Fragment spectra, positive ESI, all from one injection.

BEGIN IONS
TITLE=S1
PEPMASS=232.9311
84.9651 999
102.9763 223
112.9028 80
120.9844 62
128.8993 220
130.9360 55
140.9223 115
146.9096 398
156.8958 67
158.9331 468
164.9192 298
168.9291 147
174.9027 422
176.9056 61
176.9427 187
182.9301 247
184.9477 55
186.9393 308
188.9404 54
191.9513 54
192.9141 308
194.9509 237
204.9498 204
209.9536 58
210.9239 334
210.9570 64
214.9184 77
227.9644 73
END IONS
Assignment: Likely inorganic or metal-containing ion. Confidence 0.80. tR 744 s.

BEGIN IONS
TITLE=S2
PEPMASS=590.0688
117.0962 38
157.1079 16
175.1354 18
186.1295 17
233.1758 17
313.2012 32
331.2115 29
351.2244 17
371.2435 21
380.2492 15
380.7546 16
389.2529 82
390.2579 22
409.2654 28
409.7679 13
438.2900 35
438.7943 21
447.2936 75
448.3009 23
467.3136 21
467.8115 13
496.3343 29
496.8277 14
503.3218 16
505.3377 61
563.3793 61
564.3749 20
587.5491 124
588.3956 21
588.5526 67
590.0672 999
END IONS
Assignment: Likely inorganic or metal-containing ion. This scan alone may not settle the call. Confidence 0.78. tR 603 s.

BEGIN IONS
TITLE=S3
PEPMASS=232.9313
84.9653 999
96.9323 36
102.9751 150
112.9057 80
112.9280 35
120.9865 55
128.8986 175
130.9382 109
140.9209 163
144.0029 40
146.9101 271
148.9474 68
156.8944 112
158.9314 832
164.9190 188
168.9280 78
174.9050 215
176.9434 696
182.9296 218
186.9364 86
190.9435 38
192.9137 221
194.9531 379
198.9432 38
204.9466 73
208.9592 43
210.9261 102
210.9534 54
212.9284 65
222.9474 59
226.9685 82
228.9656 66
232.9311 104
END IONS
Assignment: Likely inorganic or metal-containing ion. Confidence 0.80. tR 749 s.

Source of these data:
Sample origin: Mus musculus
MS platform: impact
Treatment: uninfected control
Infection phase: pre
Method: LC-MS C18 positive ESI, maXis Impact
Time: day 0 post-infection
Extract: 50% methanol
Latitude and longitude as deposited: 32.84 N, 117.26 W
Health: healthy
Material: feces
Keywords: Chagas, fecal, Trypanosoma cruzi
MassIVE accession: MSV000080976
